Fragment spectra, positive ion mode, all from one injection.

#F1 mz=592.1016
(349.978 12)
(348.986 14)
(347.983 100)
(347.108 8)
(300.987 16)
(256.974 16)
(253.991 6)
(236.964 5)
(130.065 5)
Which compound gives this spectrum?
Likely inorganic or metal-containing ion. Confidence 0.80. Retention 280 s.

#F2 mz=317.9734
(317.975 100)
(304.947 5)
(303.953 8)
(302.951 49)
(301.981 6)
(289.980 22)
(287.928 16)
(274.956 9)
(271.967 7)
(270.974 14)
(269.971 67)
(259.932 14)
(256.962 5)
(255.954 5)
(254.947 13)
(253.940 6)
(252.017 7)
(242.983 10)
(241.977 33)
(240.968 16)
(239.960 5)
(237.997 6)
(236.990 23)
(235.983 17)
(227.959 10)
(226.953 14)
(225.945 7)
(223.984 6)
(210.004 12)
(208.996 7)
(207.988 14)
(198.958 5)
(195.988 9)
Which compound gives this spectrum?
Likely inorganic or metal-containing ion. Confidence 0.80. Retention 339 s.

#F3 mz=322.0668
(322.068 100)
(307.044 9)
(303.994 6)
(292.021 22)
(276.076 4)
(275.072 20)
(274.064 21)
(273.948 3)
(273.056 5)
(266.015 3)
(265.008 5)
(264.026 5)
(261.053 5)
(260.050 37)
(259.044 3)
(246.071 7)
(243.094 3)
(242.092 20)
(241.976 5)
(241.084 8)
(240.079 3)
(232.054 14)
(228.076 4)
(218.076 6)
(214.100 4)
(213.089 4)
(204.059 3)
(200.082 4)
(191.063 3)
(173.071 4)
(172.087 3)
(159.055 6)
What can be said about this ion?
Ranked ion formulas (unconfirmed): C14H16N3O2S2+ 0.55; C16H17ClNO2S+ 0.10. If right, neutral C14H15N3O2S2, [M+H]+. Under C14H16N3O2S2+: peaks explained: 292.021 C12H10N3O2S2+, 274.064 C13H12N3O2S+, 265.008 C11H9N2O2S2+, 264.026 C11H10N3OS2+, 260.050 C12H10N3O2S+, 242.092 C13H12N3O2+, 240.079 C10H14N3O2S+, 232.054 C11H10N3OS+, 228.076 C12H10N3O2+, 204.059 C10H10N3S+, 200.082 C11H10N3O+, 191.063 C10H11N2S+, 173.071 C10H9N2O+, 172.087 C10H10N3+, 159.055 C9H7N2O+. Losses from the precursor: CH4S to 274.064. Retention 362 s.

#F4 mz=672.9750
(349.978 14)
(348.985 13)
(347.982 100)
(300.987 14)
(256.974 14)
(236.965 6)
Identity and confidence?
Likely inorganic or metal-containing ion. Confidence 0.80. Retention 314 s.

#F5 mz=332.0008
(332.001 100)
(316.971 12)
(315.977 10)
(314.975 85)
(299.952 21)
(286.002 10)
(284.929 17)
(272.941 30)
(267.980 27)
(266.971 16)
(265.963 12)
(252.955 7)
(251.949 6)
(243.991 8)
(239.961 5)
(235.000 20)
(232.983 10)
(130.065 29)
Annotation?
Likely inorganic or metal-containing ion. Confidence 0.80. Retention 374 s.

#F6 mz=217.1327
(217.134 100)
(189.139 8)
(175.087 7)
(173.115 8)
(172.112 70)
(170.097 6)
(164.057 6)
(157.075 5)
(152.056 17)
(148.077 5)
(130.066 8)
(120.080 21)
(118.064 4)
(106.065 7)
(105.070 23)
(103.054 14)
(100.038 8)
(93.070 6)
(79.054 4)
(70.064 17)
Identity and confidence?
Likely formula C13H16N2O ([M+H]+, ion C13H17N2O+). Confidence 0.82. Retention 276 s.
Ranked candidates for C13H16N2O [M+H]+: O=C1NC2CCCN2C1Cc1ccccc1 (in silico): 0.05 | N-[(2S)-1-(2-phenylethenyl)pyrrolidin-2-yl]formamide, O=CNC1CCCN1C=Cc1ccccc1: 0.04 | OC1=NC(c2ccccc2)CN2CCCC12 (in silico): 0.03 | not listed: 0.88
Peak formulas, by exact mass: 70.064 = C4H8N+ | 79.054 = C6H7+ | 93.070 = C7H9+ | 103.054 = C8H7+ | 105.070 = C8H9+ | 106.065 = C7H8N+ | 118.064 = C8H8N+ loss of C5H9NO | 120.080 = C8H10N+ loss of C5H7NO | 130.066 = C9H8N+ loss of C4H9NO | 148.077 = C9H10NO+ loss of C4H7N | 157.075 = C10H9N2+ loss of C3H8O | 170.097 = C12H12N+ loss of CH5NO | 172.112 = C12H14N+ loss of CH3NO | 175.087 = C10H11N2O+ loss of C3H6 | 189.139 = C12H17N2+ loss of CO | 217.134 = C13H17N2O+ (precursor)

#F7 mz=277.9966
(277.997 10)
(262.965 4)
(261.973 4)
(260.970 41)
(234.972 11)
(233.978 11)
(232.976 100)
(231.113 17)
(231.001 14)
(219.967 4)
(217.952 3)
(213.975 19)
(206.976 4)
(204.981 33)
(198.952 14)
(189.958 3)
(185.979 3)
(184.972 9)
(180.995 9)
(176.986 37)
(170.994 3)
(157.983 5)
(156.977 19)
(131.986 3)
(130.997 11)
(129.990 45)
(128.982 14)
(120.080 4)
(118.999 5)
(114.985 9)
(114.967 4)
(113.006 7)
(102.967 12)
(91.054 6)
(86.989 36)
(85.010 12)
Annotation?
Likely formula C9H11NO3S3 ([M+H]+, ion C9H12NO3S3+). Confidence 0.87. Retention 314 s.
Peak formulas, by exact mass: 85.010 = C4H5S+ | 86.989 = C3H3OS+ | 91.054 = C7H7+ | 102.967 = C3H3S2+ | 113.006 = C5H5OS+ | 114.985 = C4H3O2S+ | 118.999 = C4H7S2+ | 128.982 = C5H5S2+ | 130.997 = C5H7S2+ | 156.977 = C6H5OS2+ | 176.986 = C6H9S3+ | 180.995 = C8H5O3S+ loss of CH7NS2 | 184.972 = C7H5O2S2+ loss of C2H7NOS | 204.981 = C7H9OS3+ loss of C2H3NO2 | 232.976 = C8H9O2S3+ loss of CH3NO | 260.970 = C9H9O3S3+ loss of NH3 | 277.997 = C9H12NO3S3+ (precursor)

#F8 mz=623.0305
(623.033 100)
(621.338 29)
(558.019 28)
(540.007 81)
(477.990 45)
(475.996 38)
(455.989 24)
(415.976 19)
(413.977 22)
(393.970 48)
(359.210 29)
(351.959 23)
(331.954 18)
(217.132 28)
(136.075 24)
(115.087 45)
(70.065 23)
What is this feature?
Low-mass fragments fit 115.087 C5H11N2O+, 70.065 C4H8N+. Often a marker: 70.065 (proline immonium); isomers are possible. Retention 328 s.

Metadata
Organism: Burkholderia
Instrument: impact
Medium: LB
Study: Burkholderia trimethoprim LB
MassIVE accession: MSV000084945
